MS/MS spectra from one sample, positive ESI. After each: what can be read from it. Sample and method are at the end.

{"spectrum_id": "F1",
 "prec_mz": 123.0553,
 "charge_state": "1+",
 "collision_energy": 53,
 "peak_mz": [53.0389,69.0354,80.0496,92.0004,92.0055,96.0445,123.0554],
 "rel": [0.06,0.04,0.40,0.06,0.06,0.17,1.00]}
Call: [M+H]+ of C6H6N2O, probably Nicotinamide, NC(=O)c1cccnc1. Likely class: Pyridines and derivatives. Retention time: 19.2 min.
Peak assignments: 53.0389: C4H5+ (loss of C2H2N2O); 80.0496: C5H6N+ (loss of HNCO); 96.0445: C5H6NO+ (loss of HCN); 123.0554: C6H7N2O+ (precursor)
Possible structures for C6H6N2O [M+H]+ (probability): Nicotinamide, NC(=O)c1cccnc1: 0.88; Isonicotinamide, NC(=O)c1ccncc1: 0.04; not listed: 0.08

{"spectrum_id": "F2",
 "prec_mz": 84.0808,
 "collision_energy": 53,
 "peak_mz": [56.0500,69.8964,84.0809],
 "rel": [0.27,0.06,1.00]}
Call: Ion formula probably C5H10N+. The spectrum may be mixed. Retention time: 19.1 min.
Peak assignments: 56.0500: C3H6N+ (loss of C2H4); 84.0809: C5H10N+ (precursor)
Possible structures for C5H9N [M+H]+ (probability): Pentanenitrile, CCCCC#N: 0.11; 2-Methylbutyronitrile, CCC(C)C#N: 0.04; not listed: 0.85

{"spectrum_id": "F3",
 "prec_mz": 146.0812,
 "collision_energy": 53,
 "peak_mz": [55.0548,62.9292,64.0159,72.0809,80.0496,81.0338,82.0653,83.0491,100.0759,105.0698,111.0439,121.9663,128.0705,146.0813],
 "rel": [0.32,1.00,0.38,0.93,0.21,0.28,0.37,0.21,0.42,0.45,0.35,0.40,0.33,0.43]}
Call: The ion is C6H12NO3+. Retention time: 19.2 min.
Peak assignments: 55.0548: C4H7+ (loss of C2H5NO3); 72.0809: C4H10N+ (loss of C2H2O3); 80.0496: C5H6N+ (loss of CH6O3); 81.0338: C5H5O+ (loss of CH7NO2); 82.0653: C5H8N+ (loss of CH2O2 + H2O); 83.0491: C5H7O+ (loss of CH5NO2); 100.0759: C5H10NO+ (loss of CH2O2); 111.0439: C6H7O2+ (loss of H2O + NH3); 128.0705: C6H10NO2+ (loss of H2O); 146.0813: C6H12NO3+ (precursor)

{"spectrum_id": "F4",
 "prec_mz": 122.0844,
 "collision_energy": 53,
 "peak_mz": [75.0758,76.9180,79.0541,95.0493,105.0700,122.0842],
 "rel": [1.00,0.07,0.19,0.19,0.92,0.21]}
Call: By mass alone: 79.0541 C6H7+. Formula: undetermined. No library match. The spectrum may be mixed. Retention time: 19.1 min.

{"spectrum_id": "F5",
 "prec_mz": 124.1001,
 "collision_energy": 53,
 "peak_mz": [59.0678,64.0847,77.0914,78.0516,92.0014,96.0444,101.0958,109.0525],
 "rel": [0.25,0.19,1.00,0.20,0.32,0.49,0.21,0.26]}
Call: Formula: undetermined. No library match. The spectrum may be mixed. Retention time: 19.2 min.

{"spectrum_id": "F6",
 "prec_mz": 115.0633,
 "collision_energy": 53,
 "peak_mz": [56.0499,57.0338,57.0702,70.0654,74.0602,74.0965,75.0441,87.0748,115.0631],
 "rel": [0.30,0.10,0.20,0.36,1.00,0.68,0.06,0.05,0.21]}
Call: By mass alone: 75.0441 C3H7O2+, 74.0602 C3H8NO+, 70.0654 C4H8N+, 57.0702 C4H9+, 57.0338 C3H5O+, 56.0499 C3H6N+. Often a marker: 70.0654 (proline immonium); isomers are possible. Formula: undetermined. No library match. The spectrum may be mixed. Retention time: 19.1 min.

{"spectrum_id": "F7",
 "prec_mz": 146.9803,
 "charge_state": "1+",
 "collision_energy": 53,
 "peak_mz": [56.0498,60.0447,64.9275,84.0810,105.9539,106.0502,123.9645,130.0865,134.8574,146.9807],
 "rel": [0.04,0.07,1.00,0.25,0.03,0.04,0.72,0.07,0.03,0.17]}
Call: Reads as inorganic or metal-containing ion. Retention time: 19.2 min.

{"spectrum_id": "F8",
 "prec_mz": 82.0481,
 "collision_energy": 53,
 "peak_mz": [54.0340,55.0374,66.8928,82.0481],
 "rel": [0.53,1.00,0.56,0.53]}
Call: The ion is C4H5N2+. The selected precursor is its M+1 isotope peak. Retention time: 19.1 min.

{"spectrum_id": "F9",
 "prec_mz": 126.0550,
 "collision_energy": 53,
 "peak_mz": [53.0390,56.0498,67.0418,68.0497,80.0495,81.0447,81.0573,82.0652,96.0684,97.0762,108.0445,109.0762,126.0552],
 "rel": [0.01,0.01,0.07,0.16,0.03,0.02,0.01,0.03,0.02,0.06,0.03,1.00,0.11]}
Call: Likely formula C6H7NO2 ([M+H]+, ion C6H8NO2+). Some main peaks are unassigned, so the spectrum may be mixed. The spectrum may be mixed. Retention time: 19.1 min.

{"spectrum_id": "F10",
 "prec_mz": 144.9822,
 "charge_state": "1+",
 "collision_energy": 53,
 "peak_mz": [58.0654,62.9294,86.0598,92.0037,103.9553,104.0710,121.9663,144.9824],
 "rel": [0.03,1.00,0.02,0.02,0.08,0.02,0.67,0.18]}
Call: Reads as inorganic or metal-containing ion. Retention time: 19.1 min.

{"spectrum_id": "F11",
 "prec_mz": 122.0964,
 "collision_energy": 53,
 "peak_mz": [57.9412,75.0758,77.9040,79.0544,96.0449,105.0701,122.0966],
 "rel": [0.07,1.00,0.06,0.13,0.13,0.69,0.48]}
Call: The ion is C8H12N+. The spectrum may be mixed. Retention time: 19.1 min.

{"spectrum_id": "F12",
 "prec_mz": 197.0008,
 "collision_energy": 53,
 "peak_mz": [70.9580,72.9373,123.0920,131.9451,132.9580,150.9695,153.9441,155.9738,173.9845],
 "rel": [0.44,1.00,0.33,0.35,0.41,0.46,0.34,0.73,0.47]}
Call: Reads as inorganic or metal-containing ion. Retention time: 19.1 min.

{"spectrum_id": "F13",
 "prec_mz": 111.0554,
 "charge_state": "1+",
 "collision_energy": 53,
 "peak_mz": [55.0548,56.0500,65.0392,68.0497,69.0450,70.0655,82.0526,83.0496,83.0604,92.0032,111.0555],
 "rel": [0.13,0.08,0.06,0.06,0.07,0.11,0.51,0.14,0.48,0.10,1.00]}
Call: Tentatively Imidazole-4-acetaldehyde, O=CCc1c[nH]cn1 or a related isomer (C5H6N2O, [M+H]+). Likely class: Azoles. Retention time: 19.0 min.
Peak assignments: 55.0548: C4H7+ (loss of CN2O); 56.0500: C3H6N+ (loss of C2HNO); 68.0497: C4H6N+ (loss of HNCO); 69.0450: C3H5N2+ (loss of C2H2O); 83.0604: C4H7N2+ (loss of CO); 111.0555: C5H7N2O+ (precursor)
Possible structures for C5H6N2O [M+H]+ (probability): Imidazole-4-acetaldehyde, O=CCc1c[nH]cn1: 0.41; not listed: 0.59

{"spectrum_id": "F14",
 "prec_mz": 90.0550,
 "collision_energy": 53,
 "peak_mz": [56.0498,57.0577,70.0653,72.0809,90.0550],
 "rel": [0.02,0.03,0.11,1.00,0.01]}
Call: The ion is C3H8NO2+. Some main peaks are unassigned, so the spectrum may be mixed. The spectrum may be mixed. Retention time: 19.2 min.

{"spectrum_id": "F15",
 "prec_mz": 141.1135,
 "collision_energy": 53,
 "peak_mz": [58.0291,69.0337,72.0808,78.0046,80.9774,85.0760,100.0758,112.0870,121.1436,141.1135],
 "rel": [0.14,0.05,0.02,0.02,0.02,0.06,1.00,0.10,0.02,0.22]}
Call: The ion is C6H13N4+. Retention time: 19.2 min.

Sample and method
Source: Mus musculus
Mass spectrometer: Thermo Q Exactive Orbitrap
Sample metadata: time: 4 h after injection; material: duodenum intestinal content; treatment: vehicle (saline); treatment group: Vehicle; chromatography: HILIC; Merck SeQuant ZIC-HILIC (150 x 2.1 mm, 5 µm); sample source: Intestinal content
Dataset: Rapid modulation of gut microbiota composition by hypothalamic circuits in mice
